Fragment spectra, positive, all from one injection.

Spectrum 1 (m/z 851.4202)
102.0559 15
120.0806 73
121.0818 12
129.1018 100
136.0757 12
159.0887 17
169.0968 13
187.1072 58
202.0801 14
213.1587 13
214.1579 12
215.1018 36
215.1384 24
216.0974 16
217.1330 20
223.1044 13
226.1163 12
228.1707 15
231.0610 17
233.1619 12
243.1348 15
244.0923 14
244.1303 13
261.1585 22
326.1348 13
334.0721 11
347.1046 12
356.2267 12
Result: Small ions: 120.0806 C8H10N+, 102.0559 C4H8NO2+. Often a marker: 120.0806 (phenylalanine immonium); isomers are possible. RT 6.4 min.

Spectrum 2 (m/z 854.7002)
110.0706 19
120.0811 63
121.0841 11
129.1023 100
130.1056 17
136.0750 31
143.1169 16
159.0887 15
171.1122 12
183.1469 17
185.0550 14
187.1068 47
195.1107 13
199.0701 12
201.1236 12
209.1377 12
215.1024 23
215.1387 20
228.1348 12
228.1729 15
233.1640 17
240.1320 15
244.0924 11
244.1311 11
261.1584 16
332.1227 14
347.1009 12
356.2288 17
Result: Small ions: 120.0811 C8H10N+. Often a marker: 120.0811 (phenylalanine immonium); isomers are possible. RT 6.5 min.

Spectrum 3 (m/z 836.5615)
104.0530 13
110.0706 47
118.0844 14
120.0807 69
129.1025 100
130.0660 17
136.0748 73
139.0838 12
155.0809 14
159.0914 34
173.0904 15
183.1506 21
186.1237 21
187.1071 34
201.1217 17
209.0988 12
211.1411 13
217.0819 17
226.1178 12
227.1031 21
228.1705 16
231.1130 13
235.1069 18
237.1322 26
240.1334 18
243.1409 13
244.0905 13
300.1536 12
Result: Small ions: 130.0660 C9H8N+, 120.0807 C8H10N+. Often a marker: 130.0660 (indole methylene), 120.0807 (phenylalanine immonium); isomers are possible. RT 6.5 min.

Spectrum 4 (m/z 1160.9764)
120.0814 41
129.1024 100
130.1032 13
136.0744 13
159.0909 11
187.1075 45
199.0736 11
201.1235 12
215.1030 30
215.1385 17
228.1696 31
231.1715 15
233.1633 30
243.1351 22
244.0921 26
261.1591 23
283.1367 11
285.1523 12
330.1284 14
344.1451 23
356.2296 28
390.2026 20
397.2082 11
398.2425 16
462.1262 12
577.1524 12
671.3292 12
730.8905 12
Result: Small ions: 159.0909 C10H11N2+, 120.0814 C8H10N+. Often a marker: 120.0814 (phenylalanine immonium); isomers are possible. RT 6.5 min.

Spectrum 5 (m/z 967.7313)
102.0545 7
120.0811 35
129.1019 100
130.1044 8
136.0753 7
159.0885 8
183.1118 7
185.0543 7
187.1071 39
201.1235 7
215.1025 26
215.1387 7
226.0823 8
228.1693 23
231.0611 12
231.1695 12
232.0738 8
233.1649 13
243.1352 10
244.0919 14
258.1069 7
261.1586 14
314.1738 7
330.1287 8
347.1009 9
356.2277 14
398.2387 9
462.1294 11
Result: Small ions: 120.0811 C8H10N+, 102.0545 C4H8NO2+. Often a marker: 120.0811 (phenylalanine immonium); isomers are possible. RT 6.5 min.

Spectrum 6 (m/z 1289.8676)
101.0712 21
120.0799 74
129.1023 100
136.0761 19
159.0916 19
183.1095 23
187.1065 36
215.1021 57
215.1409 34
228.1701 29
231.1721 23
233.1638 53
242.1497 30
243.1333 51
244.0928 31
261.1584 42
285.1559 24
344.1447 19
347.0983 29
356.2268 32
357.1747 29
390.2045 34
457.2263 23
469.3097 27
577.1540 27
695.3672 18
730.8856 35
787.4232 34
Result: Small ions: 136.0761 C8H10NO+, 101.0712 C4H9N2O+. Often a marker: 136.0761 (tyrosine immonium); isomers are possible. RT 6.5 min.

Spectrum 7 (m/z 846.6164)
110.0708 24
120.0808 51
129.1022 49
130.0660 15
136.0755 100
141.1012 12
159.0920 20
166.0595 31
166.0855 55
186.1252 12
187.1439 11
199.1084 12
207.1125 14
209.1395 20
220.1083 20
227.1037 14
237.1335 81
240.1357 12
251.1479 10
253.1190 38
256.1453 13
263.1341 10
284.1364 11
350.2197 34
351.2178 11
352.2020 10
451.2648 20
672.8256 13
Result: Small ions: 130.0660 C9H8N+, 120.0808 C8H10N+. Often a marker: 120.0808 (phenylalanine immonium); isomers are possible. RT 6.6 min.

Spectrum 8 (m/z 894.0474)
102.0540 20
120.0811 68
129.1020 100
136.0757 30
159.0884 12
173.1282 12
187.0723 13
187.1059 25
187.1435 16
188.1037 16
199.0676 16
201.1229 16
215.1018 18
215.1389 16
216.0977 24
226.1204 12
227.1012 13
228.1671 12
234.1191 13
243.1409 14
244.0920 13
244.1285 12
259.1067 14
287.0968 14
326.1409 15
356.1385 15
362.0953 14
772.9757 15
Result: Small ions: 120.0811 C8H10N+, 102.0540 C4H8NO2+. Often a marker: 120.0811 (phenylalanine immonium); isomers are possible. RT 6.6 min.

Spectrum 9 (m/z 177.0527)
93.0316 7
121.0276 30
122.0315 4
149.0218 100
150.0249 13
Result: Tentatively Monoethyl phthalate, CCOC(=O)c1ccccc1C(=O)O or a related isomer (C10H10O4, [M+H-H2O]+). Class: Benzene and substituted derivatives. RT 6.7 min.
Peaks: m/z 121.0276 C7H5O2+ (loss of C3H4O) | m/z 149.0218 C8H5O3+ (loss of C2H4)
Ranked candidates for C10H10O4 [M+H-H2O]+: Monoethyl phthalate, CCOC(=O)c1ccccc1C(=O)O: 0.34 | something else: 0.66

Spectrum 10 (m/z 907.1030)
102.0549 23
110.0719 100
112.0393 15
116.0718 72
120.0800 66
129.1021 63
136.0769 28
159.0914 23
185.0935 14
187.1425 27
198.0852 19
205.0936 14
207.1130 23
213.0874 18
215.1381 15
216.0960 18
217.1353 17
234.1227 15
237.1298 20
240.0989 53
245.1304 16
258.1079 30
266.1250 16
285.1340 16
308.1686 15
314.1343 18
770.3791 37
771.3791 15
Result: Small ions: 112.0393 C5H6NO2+, 102.0549 C4H8NO2+. RT 6.8 min.

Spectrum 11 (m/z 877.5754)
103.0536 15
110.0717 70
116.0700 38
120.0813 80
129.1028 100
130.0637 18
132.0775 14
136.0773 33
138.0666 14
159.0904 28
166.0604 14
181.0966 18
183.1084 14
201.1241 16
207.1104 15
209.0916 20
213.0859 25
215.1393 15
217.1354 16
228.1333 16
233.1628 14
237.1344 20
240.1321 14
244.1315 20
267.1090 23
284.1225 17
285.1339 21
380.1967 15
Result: Small ions: 129.1028 C6H13N2O+, 120.0813 C8H10N+, 116.0700 C5H10NO2+. Often a marker: 120.0813 (phenylalanine immonium); isomers are possible. RT 6.9 min.

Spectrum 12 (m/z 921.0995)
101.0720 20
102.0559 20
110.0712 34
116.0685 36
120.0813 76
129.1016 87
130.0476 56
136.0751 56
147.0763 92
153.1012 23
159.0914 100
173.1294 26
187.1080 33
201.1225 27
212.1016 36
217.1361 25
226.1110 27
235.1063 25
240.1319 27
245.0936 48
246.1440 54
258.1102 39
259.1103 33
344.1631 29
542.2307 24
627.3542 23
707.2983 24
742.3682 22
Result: Small ions: 120.0813 C8H10N+, 102.0559 C4H8NO2+, 101.0720 C4H9N2O+. Often a marker: 120.0813 (phenylalanine immonium); isomers are possible. RT 6.9 min.

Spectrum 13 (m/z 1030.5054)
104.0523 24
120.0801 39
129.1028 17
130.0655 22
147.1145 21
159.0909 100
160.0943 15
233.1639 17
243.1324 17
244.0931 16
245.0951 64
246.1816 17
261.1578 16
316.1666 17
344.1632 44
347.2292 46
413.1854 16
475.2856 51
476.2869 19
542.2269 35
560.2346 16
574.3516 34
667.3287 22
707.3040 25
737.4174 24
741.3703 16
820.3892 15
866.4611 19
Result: Small ions: 130.0655 C9H8N+, 129.1028 C6H13N2O+. Often a marker: 130.0655 (indole methylene); isomers are possible. RT 7.0 min.

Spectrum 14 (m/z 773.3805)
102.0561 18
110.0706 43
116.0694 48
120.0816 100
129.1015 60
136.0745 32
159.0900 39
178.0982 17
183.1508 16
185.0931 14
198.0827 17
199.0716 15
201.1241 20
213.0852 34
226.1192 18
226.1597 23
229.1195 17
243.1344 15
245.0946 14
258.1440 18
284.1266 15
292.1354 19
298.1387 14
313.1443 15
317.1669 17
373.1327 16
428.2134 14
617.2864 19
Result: Small ions: 120.0816 C8H10N+, 116.0694 C5H10NO2+, 102.0561 C4H8NO2+. Often a marker: 120.0816 (phenylalanine immonium); isomers are possible. RT 7.0 min.

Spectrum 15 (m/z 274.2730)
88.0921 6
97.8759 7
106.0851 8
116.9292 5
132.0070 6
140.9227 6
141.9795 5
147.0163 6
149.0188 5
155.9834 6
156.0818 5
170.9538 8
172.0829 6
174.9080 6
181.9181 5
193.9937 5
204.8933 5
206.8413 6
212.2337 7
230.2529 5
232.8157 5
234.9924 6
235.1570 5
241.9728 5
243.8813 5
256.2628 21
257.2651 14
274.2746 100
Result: Ion formula probably C16H36NO2+. RT 7.0 min.

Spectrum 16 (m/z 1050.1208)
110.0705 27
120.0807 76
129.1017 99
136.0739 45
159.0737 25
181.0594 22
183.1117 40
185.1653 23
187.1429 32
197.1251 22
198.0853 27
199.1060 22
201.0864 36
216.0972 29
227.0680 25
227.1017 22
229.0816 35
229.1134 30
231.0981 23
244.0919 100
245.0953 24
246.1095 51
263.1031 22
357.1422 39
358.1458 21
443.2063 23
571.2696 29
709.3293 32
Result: Small ions: 120.0807 C8H10N+. Often a marker: 120.0807 (phenylalanine immonium); isomers are possible. RT 7.0 min.

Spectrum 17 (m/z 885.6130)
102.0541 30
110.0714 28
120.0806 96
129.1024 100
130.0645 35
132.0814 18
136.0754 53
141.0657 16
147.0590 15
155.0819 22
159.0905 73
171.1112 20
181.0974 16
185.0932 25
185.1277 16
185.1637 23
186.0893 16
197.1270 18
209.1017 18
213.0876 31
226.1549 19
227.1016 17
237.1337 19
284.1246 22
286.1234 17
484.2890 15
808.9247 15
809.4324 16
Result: Small ions: 132.0814 C9H10N+, 130.0645 C9H8N+, 120.0806 C8H10N+, 102.0541 C4H8NO2+. Often a marker: 130.0645 (indole methylene), 120.0806 (phenylalanine immonium); isomers are possible. RT 7.0 min.

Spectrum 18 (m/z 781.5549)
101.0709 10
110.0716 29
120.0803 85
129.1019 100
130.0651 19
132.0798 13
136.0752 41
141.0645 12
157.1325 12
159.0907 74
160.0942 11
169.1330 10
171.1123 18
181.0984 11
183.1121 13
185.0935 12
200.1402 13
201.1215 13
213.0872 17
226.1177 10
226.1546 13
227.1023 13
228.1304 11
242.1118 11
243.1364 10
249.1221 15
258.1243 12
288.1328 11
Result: Small ions: 130.0651 C9H8N+, 120.0803 C8H10N+, 101.0709 C4H9N2O+. Often a marker: 130.0651 (indole methylene), 120.0803 (phenylalanine immonium); isomers are possible. RT 7.0 min.

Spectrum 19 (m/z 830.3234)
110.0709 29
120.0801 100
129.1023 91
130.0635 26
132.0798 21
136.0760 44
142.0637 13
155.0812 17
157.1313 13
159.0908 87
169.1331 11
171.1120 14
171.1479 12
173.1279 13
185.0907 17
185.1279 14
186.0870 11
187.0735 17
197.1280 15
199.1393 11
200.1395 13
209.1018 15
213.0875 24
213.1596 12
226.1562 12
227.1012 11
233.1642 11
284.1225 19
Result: No annotation. RT 7.1 min.

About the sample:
Sample origin: Homo sapiens
Acquired on: maXis
This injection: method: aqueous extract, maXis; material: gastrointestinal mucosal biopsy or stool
Study: Human dataset
